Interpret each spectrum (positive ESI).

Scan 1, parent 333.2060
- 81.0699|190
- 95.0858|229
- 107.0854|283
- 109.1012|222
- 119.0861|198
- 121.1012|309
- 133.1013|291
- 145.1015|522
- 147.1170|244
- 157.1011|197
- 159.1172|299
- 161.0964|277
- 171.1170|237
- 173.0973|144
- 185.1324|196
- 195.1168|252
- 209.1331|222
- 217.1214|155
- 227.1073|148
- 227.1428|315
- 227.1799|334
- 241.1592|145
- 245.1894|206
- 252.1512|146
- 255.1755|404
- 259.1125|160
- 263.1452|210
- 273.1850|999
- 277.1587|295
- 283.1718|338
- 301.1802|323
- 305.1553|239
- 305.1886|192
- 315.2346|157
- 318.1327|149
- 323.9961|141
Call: Main product ions: 301.1802 C19H25O3+, 273.1850 C18H25O2+, 227.1799 C17H23+, 145.1015 C11H13+. C20H29O4+; most likely C20H28O4 as [M+H]+. No structure assigned. RT = 19.3 min

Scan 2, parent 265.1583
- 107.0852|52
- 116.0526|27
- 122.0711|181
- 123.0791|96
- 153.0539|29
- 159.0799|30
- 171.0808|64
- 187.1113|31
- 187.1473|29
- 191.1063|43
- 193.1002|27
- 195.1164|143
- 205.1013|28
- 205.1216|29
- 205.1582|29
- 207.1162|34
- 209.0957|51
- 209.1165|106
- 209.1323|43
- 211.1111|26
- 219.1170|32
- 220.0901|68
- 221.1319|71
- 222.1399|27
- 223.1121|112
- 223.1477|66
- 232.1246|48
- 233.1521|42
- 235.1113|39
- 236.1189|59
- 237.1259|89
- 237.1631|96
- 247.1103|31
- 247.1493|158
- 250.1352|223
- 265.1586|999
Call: Fragment formulas: 237.1631 C18H21+, 237.1259 C17H17O+, 223.1121 C16H15O+, 195.1164 C15H15+. Best ion formula, uncertain: C19H21O+. RT = 19.3 min

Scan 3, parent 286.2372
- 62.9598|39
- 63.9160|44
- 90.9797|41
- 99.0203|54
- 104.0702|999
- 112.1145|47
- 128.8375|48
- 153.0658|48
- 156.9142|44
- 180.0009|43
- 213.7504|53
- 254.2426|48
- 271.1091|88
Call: C16H32NO3+; most likely C16H31NO3 as [M+H]+. No structure assigned. RT = 19.4 min

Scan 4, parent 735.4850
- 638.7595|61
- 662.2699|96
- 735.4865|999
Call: Best ion formula, uncertain: C36H72NaO13+. This ion alone may not settle the call. RT = 20.2 min

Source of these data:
Source given for the study: environmental samples
MS platform: Q Exactive
Preparation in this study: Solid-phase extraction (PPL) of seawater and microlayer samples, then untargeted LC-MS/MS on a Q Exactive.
Material: dissolved organic matter
Extract: solid-phase extraction (PPL)
Setting: seaspray mesocosm
Title: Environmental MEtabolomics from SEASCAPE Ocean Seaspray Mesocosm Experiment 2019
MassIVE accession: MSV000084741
